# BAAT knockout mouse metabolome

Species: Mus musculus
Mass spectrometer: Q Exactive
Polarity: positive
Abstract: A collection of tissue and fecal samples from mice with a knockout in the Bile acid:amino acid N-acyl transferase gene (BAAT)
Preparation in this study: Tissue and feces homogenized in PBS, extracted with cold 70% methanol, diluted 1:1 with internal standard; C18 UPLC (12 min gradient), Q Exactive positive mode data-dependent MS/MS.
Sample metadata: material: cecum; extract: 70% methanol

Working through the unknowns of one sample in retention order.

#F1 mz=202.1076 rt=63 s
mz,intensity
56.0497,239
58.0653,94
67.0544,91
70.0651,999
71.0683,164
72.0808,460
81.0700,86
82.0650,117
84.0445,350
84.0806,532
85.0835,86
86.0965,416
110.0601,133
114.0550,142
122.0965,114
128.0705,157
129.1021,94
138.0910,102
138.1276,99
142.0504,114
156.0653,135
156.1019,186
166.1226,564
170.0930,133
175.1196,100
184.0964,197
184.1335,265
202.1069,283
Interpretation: Ion C9H16NO4+, likely [M+H]+ of C9H15NO4; structure open.
Annotated peaks: 202.1069 = precursor | 184.0964 = C9H14NO3+ (H2O lost) | 156.1019 = C8H14NO2+ (CH2O2 lost) | 156.0653 = C7H10NO3+ (C2H6O lost) | 142.0504 = C6H8NO3+ (C3H8O lost) | 138.0910 = C8H12NO+ (CH2O2 + H2O lost) | 128.0705 = C6H10NO2+ (C3H6O2 lost) | 122.0965 = C8H12N+ (CH4O4 lost) | 114.0550 = C5H8NO2+ (C4H8O2 lost) | 110.0601 = C6H8NO+ (C3H8O3 lost) | 86.0965 = C5H12N+ | 84.0806 = C5H10N+ | 84.0445 = C4H6NO+ | 82.0650 = C5H8N+ | 81.0700 = C6H9+ | 72.0808 = C4H10N+ | 70.0651 = C4H8N+ | 67.0544 = C5H7+ | 58.0653 = C3H8N+ | 56.0497 = C3H6N+

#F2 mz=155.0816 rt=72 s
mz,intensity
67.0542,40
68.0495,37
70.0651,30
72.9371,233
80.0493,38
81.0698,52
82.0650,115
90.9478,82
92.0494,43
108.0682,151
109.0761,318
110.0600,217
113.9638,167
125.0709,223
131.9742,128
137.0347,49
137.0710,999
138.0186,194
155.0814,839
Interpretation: Ion C7H11N2O2+, likely [M+H]+ of C7H10N2O2; structure open.
Annotated peaks: 155.0814 = precursor | 137.0710 = C7H9N2O+ (H2O lost) | 125.0709 = C6H9N2O+ (CH2O lost) | 110.0600 = C6H8NO+ (CH3NO lost) | 109.0761 = C6H9N2+ (CH2O2 lost) | 108.0682 = C6H8N2+• | 92.0494 = C6H6N+ (CH5NO2 lost) | 82.0650 = C5H8N+ (C2H3NO2 lost) | 81.0698 = C6H9+ (CH2N2O2 lost) | 67.0542 = C5H7+ (C2H4N2O2 lost)

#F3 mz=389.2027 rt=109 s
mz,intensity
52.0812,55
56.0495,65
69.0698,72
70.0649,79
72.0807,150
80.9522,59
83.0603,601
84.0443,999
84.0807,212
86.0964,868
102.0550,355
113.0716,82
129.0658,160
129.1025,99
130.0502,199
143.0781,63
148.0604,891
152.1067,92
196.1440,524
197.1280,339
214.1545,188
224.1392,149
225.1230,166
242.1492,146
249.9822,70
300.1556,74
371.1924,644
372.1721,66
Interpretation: [M+H]+ of C16H28N4O7; a weak lead is Gln-Leu-Glu, CC(C)CC(NC(=O)C(N)CCC(N)=O)C(=O)NC(CCC(=O)O)C(=O)O or something close to it.
Annotated peaks: 371.1924 = C16H27N4O6+ (H2O lost) | 300.1556 = C13H22N3O5+ (C3H7NO2 lost) | 242.1492 = C11H20N3O3+ | 225.1230 = C11H17N2O3+ | 224.1392 = C11H18N3O2+ | 214.1545 = C10H20N3O2+ | 197.1280 = C10H17N2O2+ | 196.1440 = C10H18N3O+ | 152.1067 = C9H14NO+ | 148.0604 = C5H10NO4+ | 130.0502 = C5H8NO3+ | 129.1025 = C6H13N2O+ | 129.0658 = C5H9N2O2+ | 113.0716 = C5H9N2O+ | 102.0550 = C4H8NO2+ | 86.0964 = C5H12N+ | 84.0807 = C5H10N+ | 84.0443 = C4H6NO+ | 83.0603 = C4H7N2+ | 72.0807 = C4H10N+ | 70.0649 = C4H8N+ | 69.0698 = C5H9+ | 56.0495 = C3H6N+
Structure candidates for C16H28N4O7 [M+H]+, most likely first: Gln-Leu-Glu, CC(C)CC(NC(=O)C(N)CCC(N)=O)C(=O)NC(CCC(=O)O)C(=O)O 0.41 | Gln-Ile-Glu, CCC(C)C(NC(=O)C(N)CCC(N)=O)C(=O)NC(CCC(=O)O)C(=O)O 0.04 | something else 0.55

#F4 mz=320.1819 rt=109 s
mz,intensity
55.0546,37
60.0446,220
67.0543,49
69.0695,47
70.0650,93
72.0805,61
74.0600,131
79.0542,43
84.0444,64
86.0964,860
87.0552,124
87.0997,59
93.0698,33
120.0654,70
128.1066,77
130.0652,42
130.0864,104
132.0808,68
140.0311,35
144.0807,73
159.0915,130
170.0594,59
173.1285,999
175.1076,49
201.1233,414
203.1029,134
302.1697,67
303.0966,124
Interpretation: Ion C13H26N3O6+, likely [M+H]+ of C13H25N3O6; structure open. Likely class: Polypeptides.
Annotated peaks: 302.1697 = C13H24N3O5+ (H2O lost) | 203.1029 = C8H15N2O4+ | 201.1233 = C9H17N2O3+ | 175.1076 = C7H15N2O3+ | 173.1285 = C8H17N2O2+ | 170.0594 = C11H8NO+ | 159.0915 = C10H11N2+ | 144.0807 = C10H10N+ | 132.0808 = C9H10N+ | 130.0864 = C6H12NO2+ | 130.0652 = C9H8N+ | 128.1066 = C7H14NO+ | 120.0654 = C4H10NO3+ | 87.0552 = C3H7N2O+ | 86.0964 = C5H12N+ | 84.0444 = C4H6NO+ | 79.0542 = C6H7+ | 74.0600 = C3H8NO+ | 72.0805 = C4H10N+ | 70.0650 = C4H8N+ | 69.0695 = C5H9+ | 67.0543 = C5H7+ | 60.0446 = C2H6NO+
Structure candidates for C13H25N3O6 [M+H]+, most likely first: Ser-Ile-Thr, CCC(C)C(NC(=O)C(N)CO)C(=O)NC(C(=O)O)C(C)O 0.30 | Ser-Leu-Thr, CC(C)CC(NC(=O)C(N)CO)C(=O)NC(C(=O)O)C(C)O 0.07 | something else 0.63

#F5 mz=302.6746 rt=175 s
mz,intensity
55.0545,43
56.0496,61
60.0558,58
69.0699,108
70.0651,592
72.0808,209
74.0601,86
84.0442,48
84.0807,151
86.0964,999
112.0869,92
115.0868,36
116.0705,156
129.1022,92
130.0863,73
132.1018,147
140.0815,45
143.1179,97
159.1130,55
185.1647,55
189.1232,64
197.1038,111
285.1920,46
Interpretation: Low-mass fragments fit 86.0964 C5H12N+, 84.0807 C5H10N+, 74.0601 C3H8NO+, 72.0808 C4H10N+, 70.0651 C4H8N+, 69.0699 C5H9+, 56.0496 C3H6N+. Commonly read as 86.0964 (leucine or isoleucine immonium), 84.0807 (lysine or pipecolate immonium), 70.0651 (proline immonium), though other structures fit.

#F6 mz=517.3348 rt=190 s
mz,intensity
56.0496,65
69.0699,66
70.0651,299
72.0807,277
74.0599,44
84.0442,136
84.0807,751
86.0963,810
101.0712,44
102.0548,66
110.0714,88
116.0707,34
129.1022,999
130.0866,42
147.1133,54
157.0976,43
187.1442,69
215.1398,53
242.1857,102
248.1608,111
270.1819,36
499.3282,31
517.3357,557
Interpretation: Ion formula probably C23H45N6O7+.
Annotated peaks: 517.3357 = precursor | 248.1608 = C10H22N3O4+ | 242.1857 = C12H24N3O2+ | 215.1398 = C10H19N2O3+ | 187.1442 = C9H19N2O2+ | 157.0976 = C7H13N2O2+ | 147.1133 = C6H15N2O2+ | 130.0866 = C6H12NO2+ | 129.1022 = C6H13N2O+ | 110.0714 = C5H8N3+ | 102.0548 = C4H8NO2+ | 101.0712 = C4H9N2O+ | 86.0963 = C5H12N+ | 84.0807 = C5H10N+ | 84.0442 = C4H6NO+ | 74.0599 = C3H8NO+ | 72.0807 = C4H10N+ | 70.0651 = C4H8N+ | 69.0699 = C5H9+ | 56.0496 = C3H6N+

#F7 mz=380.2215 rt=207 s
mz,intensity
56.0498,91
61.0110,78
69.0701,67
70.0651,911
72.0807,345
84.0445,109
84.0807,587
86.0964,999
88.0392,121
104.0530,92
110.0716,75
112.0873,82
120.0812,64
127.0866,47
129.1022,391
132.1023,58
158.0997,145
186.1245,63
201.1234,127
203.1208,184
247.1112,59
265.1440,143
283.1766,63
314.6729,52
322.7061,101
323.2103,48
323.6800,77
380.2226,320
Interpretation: Low-mass fragments fit 132.1023 C6H14NO2+, 129.1022 C6H13N2O+, 120.0812 C8H10N+, 88.0392 C3H6NO2+, 86.0964 C5H12N+, 84.0807 C5H10N+, 84.0445 C4H6NO+, 72.0807 C4H10N+, 70.0651 C4H8N+, 69.0701 C5H9+, 56.0498 C3H6N+. Commonly read as 86.0964 (leucine or isoleucine immonium), 84.0807 (lysine or pipecolate immonium), 70.0651 (proline immonium), though other structures fit. Candidate ion formulas, none certain: C16H34N3O5S+ (89% of fragment height).

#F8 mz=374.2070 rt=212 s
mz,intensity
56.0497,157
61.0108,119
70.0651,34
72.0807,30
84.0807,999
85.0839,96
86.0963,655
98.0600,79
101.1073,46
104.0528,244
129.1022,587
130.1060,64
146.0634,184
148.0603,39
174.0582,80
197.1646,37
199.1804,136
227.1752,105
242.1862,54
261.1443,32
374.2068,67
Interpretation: Low-mass fragments fit 129.1022 C6H13N2O+, 98.0600 C5H8NO+, 86.0963 C5H12N+, 84.0807 C5H10N+, 56.0497 C3H6N+. Commonly read as 86.0963 (leucine or isoleucine immonium), 84.0807 (lysine or pipecolate immonium), though other structures fit. Candidate ion formulas, none certain: C20H28N3O4+ (69% of fragment height).

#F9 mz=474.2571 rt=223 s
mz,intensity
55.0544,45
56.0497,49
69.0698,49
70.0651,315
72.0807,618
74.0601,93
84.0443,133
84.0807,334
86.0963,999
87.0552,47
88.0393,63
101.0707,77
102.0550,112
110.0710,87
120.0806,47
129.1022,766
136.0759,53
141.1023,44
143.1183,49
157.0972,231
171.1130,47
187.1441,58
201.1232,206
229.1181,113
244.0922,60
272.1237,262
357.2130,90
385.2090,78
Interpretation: Ion formula probably C20H36N5O8+.
Annotated peaks: 385.2090 = C17H29N4O6+ (C3H7NO2 lost) | 357.2130 = C16H29N4O5+ | 272.1237 = C11H18N3O5+ | 244.0922 = C9H14N3O5+ | 229.1181 = C10H17N2O4+ | 201.1232 = C9H17N2O3+ | 187.1441 = C9H19N2O2+ | 171.1130 = C8H15N2O2+ | 157.0972 = C7H13N2O2+ | 143.1183 = C7H15N2O+ | 141.1023 = C7H13N2O+ | 136.0759 = C8H10NO+ | 129.1022 = C6H13N2O+ | 120.0806 = C8H10N+ | 110.0710 = C5H8N3+ | 102.0550 = C4H8NO2+ | 101.0707 = C4H9N2O+ | 88.0393 = C3H6NO2+ | 87.0552 = C3H7N2O+ | 86.0963 = C5H12N+ | 84.0807 = C5H10N+ | 84.0443 = C4H6NO+ | 74.0601 = C3H8NO+ | 72.0807 = C4H10N+ | 70.0651 = C4H8N+ | 69.0698 = C5H9+ | 56.0497 = C3H6N+ | 55.0544 = C4H7+

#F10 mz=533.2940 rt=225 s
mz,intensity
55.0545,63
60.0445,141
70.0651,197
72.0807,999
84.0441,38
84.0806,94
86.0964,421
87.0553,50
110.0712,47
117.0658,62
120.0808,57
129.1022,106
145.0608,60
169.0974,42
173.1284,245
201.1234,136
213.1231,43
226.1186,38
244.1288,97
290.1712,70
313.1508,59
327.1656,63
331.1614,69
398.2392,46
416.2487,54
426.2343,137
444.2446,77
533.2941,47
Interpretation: Ion formula probably C22H41N6O9+.
Annotated peaks: 533.2941 = precursor | 444.2446 = C19H34N5O7+ (C3H7NO2 lost) | 426.2343 = C19H32N5O6+ | 416.2487 = C18H34N5O6+ | 331.1614 = C13H23N4O6+ | 313.1508 = C13H21N4O5+ | 290.1712 = C12H24N3O5+ | 244.1288 = C10H18N3O4+ | 213.1231 = C10H17N2O3+ | 201.1234 = C9H17N2O3+ | 173.1284 = C8H17N2O2+ | 169.0974 = C8H13N2O2+ | 145.0608 = C5H9N2O3+ | 129.1022 = C6H13N2O+ | 120.0808 = C8H10N+ | 117.0658 = C4H9N2O2+ | 110.0712 = C5H8N3+ | 87.0553 = C3H7N2O+ | 86.0964 = C5H12N+ | 84.0806 = C5H10N+ | 72.0807 = C4H10N+ | 70.0651 = C4H8N+ | 60.0445 = C2H6NO+ | 55.0545 = C4H7+

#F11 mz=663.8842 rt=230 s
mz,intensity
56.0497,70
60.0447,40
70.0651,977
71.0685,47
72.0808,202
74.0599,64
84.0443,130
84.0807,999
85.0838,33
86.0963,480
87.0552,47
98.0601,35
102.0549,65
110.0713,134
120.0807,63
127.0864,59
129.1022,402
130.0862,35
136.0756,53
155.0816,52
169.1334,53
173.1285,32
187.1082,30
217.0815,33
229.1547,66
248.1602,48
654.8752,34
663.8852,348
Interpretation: Low-mass fragments fit 169.1334 C9H17N2O+, 155.0816 C7H11N2O2+, 136.0756 C8H10NO+, 129.1022 C6H13N2O+, 127.0864 C6H11N2O+, 120.0807 C8H10N+, 110.0713 C5H8N3+, 102.0549 C4H8NO2+, 86.0963 C5H12N+, 84.0807 C5H10N+, 84.0443 C4H6NO+, 74.0599 C3H8NO+, 72.0808 C4H10N+, 70.0651 C4H8N+, 56.0497 C3H6N+. Commonly read as 86.0963 (leucine or isoleucine immonium), 84.0807 (lysine or pipecolate immonium), 70.0651 (proline immonium), though other structures fit.

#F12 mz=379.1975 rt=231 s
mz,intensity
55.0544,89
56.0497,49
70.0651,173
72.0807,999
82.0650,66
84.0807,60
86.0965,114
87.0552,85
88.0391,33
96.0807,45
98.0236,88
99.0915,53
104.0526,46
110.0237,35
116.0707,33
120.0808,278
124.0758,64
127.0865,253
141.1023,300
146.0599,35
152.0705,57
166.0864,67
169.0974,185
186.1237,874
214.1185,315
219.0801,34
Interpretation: [M+H]+ of C18H26N4O5; a weak lead is Asn-Val-Phe, CC(C)C(NC(=O)C(N)CC(N)=O)C(=O)NC(Cc1ccccc1)C(=O)O or something close to it. Likely class: Polypeptides.
Annotated peaks: 214.1185 = C9H16N3O3+ | 186.1237 = C8H16N3O2+ | 169.0974 = C8H13N2O2+ | 166.0864 = C9H12NO2+ | 152.0705 = C8H10NO2+ | 141.1023 = C7H13N2O+ | 127.0865 = C6H11N2O+ | 124.0758 = C7H10NO+ | 120.0808 = C8H10N+ | 99.0915 = C5H11N2+ | 98.0236 = C4H4NO2+ | 96.0807 = C6H10N+ | 87.0552 = C3H7N2O+ | 86.0965 = C5H12N+ | 84.0807 = C5H10N+ | 82.0650 = C5H8N+ | 72.0807 = C4H10N+ | 70.0651 = C4H8N+ | 56.0497 = C3H6N+ | 55.0544 = C4H7+
Structure candidates for C18H26N4O5 [M+H]+, most likely first: Asn-Val-Phe, CC(C)C(NC(=O)C(N)CC(N)=O)C(=O)NC(Cc1ccccc1)C(=O)O 0.68 | something else 0.32

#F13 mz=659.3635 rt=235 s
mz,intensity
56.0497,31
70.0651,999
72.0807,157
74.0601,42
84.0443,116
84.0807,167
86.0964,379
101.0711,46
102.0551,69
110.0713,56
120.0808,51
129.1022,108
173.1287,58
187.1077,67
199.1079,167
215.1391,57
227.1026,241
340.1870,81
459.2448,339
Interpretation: Ion formula probably C29H51N6O11+.
Annotated peaks: 459.2448 = C20H35N4O8+ | 340.1870 = C16H26N3O5+ | 227.1026 = C10H15N2O4+ | 215.1391 = C10H19N2O3+ | 199.1079 = C9H15N2O3+ | 187.1077 = C8H15N2O3+ | 173.1287 = C8H17N2O2+ | 129.1022 = C6H13N2O+ | 120.0808 = C8H10N+ | 110.0713 = C5H8N3+ | 102.0551 = C4H8NO2+ | 101.0711 = C4H9N2O+ | 86.0964 = C5H12N+ | 84.0807 = C5H10N+ | 84.0443 = C4H6NO+ | 74.0601 = C3H8NO+ | 72.0807 = C4H10N+ | 70.0651 = C4H8N+

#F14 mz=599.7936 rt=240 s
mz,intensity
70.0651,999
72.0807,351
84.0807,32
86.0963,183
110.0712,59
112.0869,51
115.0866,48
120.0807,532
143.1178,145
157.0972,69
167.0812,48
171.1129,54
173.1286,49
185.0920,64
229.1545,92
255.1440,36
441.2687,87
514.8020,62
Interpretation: Low-mass fragments fit 171.1129 C8H15N2O2+, 157.0972 C7H13N2O2+, 143.1178 C7H15N2O+, 120.0807 C8H10N+, 112.0869 C5H10N3+, 110.0712 C5H8N3+, 86.0963 C5H12N+, 72.0807 C4H10N+, 70.0651 C4H8N+. Commonly read as 120.0807 (phenylalanine immonium), 86.0963 (leucine or isoleucine immonium), 70.0651 (proline immonium), though other structures fit.

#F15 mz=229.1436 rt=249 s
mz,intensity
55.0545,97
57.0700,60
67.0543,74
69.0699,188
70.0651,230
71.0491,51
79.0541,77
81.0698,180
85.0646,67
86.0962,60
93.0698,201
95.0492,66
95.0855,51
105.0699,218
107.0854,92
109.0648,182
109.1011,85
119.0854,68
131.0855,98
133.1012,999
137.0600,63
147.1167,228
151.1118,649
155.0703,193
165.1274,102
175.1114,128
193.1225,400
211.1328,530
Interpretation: Neutral losses: H2O to 211.1328, 2 H2O to 193.1225, 3 H2O to 175.1114, CH2O2 + H2O to 165.1274. Low-mass fragments fit 165.1274 C11H17O+, 155.0703 C8H11O3+, 151.1118 C10H15O+, 109.1011 C8H13+, 109.0648 C7H9O+, 107.0854 C8H11+, 95.0855 C7H11+, 95.0492 C6H7O+, 93.0698 C7H9+, 86.0962 C5H12N+, 85.0646 C5H9O+, 81.0698 C6H9+, 79.0541 C6H7+, 71.0491 C4H7O+, 70.0651 C4H8N+, 69.0699 C5H9+, 67.0543 C5H7+, 57.0700 C4H9+, 55.0545 C4H7+. Commonly read as 70.0651 (proline immonium), though other structures fit.

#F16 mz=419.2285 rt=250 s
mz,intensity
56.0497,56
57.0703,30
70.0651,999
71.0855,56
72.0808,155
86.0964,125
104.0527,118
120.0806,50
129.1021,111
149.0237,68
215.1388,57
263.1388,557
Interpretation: Ion formula probably C21H31N4O5+.
Annotated peaks: 263.1388 = C14H19N2O3+ | 215.1388 = C10H19N2O3+ | 149.0237 = C8H5O3+ | 129.1021 = C6H13N2O+ | 120.0806 = C8H10N+ | 86.0964 = C5H12N+ | 72.0808 = C4H10N+ | 71.0855 = C5H11+ | 70.0651 = C4H8N+ | 56.0497 = C3H6N+
Structure candidates for C21H30N4O5 [M+H]+, most likely first: CC(C)C(NC(=O)CN)C(=O)N1CCCC1C(=O)NC(Cc1ccccc1)C(=O)O (in silico) 0.20 | something else 0.80

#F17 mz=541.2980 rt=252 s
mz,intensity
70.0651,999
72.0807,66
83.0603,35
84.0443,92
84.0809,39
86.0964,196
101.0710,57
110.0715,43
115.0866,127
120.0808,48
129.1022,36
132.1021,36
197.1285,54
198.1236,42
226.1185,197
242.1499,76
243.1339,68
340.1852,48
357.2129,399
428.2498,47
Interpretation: Ion formula probably C24H41N6O8+. This ion alone may not settle the call.
Annotated peaks: 428.2498 = C19H34N5O6+ | 357.2129 = C16H29N4O5+ | 243.1339 = C11H19N2O4+ | 242.1499 = C11H20N3O3+ | 226.1185 = C10H16N3O3+ | 198.1236 = C9H16N3O2+ | 197.1285 = C10H17N2O2+ | 120.0808 = C8H10N+ | 115.0866 = C5H11N2O+ | 110.0715 = C5H8N3+ | 101.0710 = C4H9N2O+ | 86.0964 = C5H12N+ | 84.0443 = C4H6NO+ | 72.0807 = C4H10N+ | 70.0651 = C4H8N+

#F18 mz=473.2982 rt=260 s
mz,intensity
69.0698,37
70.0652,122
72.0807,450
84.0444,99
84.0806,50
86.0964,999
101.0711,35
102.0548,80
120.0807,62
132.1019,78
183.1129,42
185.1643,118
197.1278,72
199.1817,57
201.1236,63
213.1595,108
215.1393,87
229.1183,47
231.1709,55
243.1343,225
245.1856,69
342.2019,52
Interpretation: Ion C22H41N4O7+, likely [M+H]+ of C22H40N4O7; structure open.
Annotated peaks: 342.2019 = C16H28N3O5+ | 245.1856 = C12H25N2O3+ | 243.1343 = C11H19N2O4+ | 231.1709 = C11H23N2O3+ | 229.1183 = C10H17N2O4+ | 215.1393 = C10H19N2O3+ | 213.1595 = C11H21N2O2+ | 201.1236 = C9H17N2O3+ | 197.1278 = C10H17N2O2+ | 185.1643 = C10H21N2O+ | 183.1129 = C9H15N2O2+ | 132.1019 = C6H14NO2+ | 120.0807 = C8H10N+ | 102.0548 = C4H8NO2+ | 86.0964 = C5H12N+ | 84.0806 = C5H10N+ | 84.0444 = C4H6NO+ | 72.0807 = C4H10N+ | 70.0652 = C4H8N+

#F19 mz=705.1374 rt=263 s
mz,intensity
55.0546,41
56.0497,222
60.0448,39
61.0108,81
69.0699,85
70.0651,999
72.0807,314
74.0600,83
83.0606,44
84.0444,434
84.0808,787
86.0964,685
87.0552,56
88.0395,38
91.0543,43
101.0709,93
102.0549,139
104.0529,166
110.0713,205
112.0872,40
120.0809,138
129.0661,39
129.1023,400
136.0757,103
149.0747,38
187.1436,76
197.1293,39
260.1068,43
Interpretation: Low-mass fragments fit 136.0757 C8H10NO+, 129.1023 C6H13N2O+, 120.0809 C8H10N+, 110.0713 C5H8N3+, 102.0549 C4H8NO2+, 101.0709 C4H9N2O+, 87.0552 C3H7N2O+, 86.0964 C5H12N+, 84.0808 C5H10N+, 84.0444 C4H6NO+, 74.0600 C3H8NO+, 72.0807 C4H10N+, 70.0651 C4H8N+, 69.0699 C5H9+, 56.0497 C3H6N+. Commonly read as 110.0713 (histidine immonium), 86.0964 (leucine or isoleucine immonium), 84.0808 (lysine or pipecolate immonium), though other structures fit.
